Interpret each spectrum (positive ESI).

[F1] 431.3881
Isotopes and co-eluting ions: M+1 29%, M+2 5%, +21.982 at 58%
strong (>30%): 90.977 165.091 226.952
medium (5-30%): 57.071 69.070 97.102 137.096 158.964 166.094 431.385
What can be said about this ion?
[M+H]+ of C29H50O2; probably alpha-Tocopherol, Cc1c(C)c2c(c(C)c1O)CCC(C)(CCCC(C)CCCC(C)CCCC(C)C)O2 or a near isomer. Some main peaks are unassigned, so the spectrum may be mixed. Retention time: 8.3 min. Energy setting: 40.

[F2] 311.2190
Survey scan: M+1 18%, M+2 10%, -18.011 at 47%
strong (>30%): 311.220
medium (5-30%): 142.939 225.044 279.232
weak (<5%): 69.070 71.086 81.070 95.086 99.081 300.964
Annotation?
Best ion formula, uncertain: C16H32NaO4+. Retention time: 8.3 min. Energy setting: 40.
Annotated peaks: 311.220: C16H32NaO4+ (precursor); 99.081: C6H11O+; 95.086: C7H11+; 81.070: C6H9+; 71.086: C5H11+; 69.070: C5H9+

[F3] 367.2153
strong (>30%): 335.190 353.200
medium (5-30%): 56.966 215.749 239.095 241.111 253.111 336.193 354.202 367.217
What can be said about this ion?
Formula candidates: C17H35O6S+ 0.41. Mass differences fit CH4O to 335.190. The spectrum may be mixed. Retention time: 8.3 min. Energy setting: 40.

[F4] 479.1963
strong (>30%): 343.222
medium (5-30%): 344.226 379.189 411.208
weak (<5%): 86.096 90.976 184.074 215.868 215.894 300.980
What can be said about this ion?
Formula candidates: C25H30F3N2O2S+ 0.53. If right, neutral C25H29F3N2O2S, [M+H]+. The spectrum may be mixed. Retention time: 8.3 min. Energy setting: 40.

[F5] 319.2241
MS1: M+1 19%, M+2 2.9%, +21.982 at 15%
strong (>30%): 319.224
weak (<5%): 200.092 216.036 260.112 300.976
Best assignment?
Ion formula C18H32NaO3+; adduct and structure open. This ion alone may not settle the call. Retention time: 8.3 min. Energy setting: 40.

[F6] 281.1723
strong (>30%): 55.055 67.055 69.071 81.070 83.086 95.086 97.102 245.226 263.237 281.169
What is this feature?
Best ion formula, uncertain: C14H26NaO4+. The spectrum may be mixed. Retention time: 8.3 min. Energy setting: 40.
Annotated peaks: 97.102: C7H13+; 95.086: C7H11+; 83.086: C6H11+; 81.070: C6H9+; 69.071: C5H9+; 67.055: C5H7+; 55.055: C4H7+

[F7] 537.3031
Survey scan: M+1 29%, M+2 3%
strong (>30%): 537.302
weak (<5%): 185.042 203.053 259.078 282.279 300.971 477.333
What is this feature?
Best ion formula, uncertain: C27H46NaO9+. This scan alone may not settle the call. Retention time: 8.3 min. Energy setting: 40.

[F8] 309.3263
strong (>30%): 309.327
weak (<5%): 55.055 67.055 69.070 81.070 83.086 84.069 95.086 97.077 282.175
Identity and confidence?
Ion C20H41N2+, likely [M+H]+ of C20H40N2; structure open. The spectrum may be mixed. Retention time: 8.3 min. Energy setting: 40.
Candidates for C20H40N2 [M+H]+, with the chance of each: 28% 2-heptadecyl-4,5-dihydro-1H-imidazole, CCCCCCCCCCCCCCCCCC1=NCCN1; 8% 2-(15-methylhexadecyl)-4,5-dihydro-1H-imidazole, CC(C)CCCCCCCCCCCCCCC1=NCCN1; 64% not listed
Annotated peaks: 309.327: C20H41N2+ (precursor); 97.077: C5H9N2+; 95.086: C7H11+; 83.086: C6H11+; 81.070: C6H9+; 69.070: C5H9+; 67.055: C5H7+; 55.055: C4H7+

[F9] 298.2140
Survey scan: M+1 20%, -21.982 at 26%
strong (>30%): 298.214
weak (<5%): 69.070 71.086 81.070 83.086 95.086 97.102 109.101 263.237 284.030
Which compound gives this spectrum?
Ion C18H29NNaO+, likely [M+Na]+ of C18H29NO; structure open. This ion alone may not settle the call. Retention time: 8.3 min. Energy setting: 40.
Annotated peaks: 298.214: C18H29NNaO+ (precursor); 109.101: C8H13+; 97.102: C7H13+; 95.086: C7H11+; 83.086: C6H11+; 81.070: C6H9+; 71.086: C5H11+; 69.070: C5H9+

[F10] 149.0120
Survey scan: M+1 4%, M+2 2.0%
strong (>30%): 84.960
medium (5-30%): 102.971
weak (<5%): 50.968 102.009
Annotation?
Likely inorganic or metal-containing ion. Retention time: 8.3 min. Energy setting: 40.

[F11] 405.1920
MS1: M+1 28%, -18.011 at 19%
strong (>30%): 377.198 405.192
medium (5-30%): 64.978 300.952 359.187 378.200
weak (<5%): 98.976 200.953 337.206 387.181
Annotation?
Mass differences fit CO to 377.198, CH2O2 to 359.187. Retention time: 8.3 min. Energy setting: 40.

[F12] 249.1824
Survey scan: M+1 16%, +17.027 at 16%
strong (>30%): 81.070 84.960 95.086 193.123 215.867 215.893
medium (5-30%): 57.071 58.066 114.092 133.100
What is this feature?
By mass alone: 114.092 C6H12NO+, 95.086 C7H11+, 81.070 C6H9+, 58.066 C3H8N+, 57.071 C4H9+. Retention time: 8.3 min. Energy setting: 40.

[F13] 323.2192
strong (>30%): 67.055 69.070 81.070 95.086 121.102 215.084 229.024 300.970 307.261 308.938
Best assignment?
Ion formula C17H32NaO4+; adduct and structure open. This ion alone may not settle the call. The spectrum may be mixed. Retention time: 8.3 min. Energy setting: 40.

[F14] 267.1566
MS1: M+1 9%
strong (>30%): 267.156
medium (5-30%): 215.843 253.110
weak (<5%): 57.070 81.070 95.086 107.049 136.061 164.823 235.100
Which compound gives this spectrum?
Ion C13H24NaO4+, likely [M+Na]+ of C13H24O4; structure open. Retention time: 8.3 min. Energy setting: 40.

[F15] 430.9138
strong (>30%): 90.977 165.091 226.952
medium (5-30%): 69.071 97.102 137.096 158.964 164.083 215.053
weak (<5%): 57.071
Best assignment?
Reads as salt cluster ion (C6O6F9Na4+). The spectrum may be mixed. Retention time: 8.3 min. Energy setting: 40.

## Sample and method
Sample origin: Triticum aestivum
Mass spectrometer: Thermo Q Exactive HF-X Orbitrap
Method: positive polarity, C18
Extract: 80% methanol
Strain: Zhengmai 7698
Material: grain
Sample: cultivar: ZM7698; chromatography: Reversed phase; Thermo Hypersil GOLD C18 (100 x 2.1mm, 1.9um)
Title: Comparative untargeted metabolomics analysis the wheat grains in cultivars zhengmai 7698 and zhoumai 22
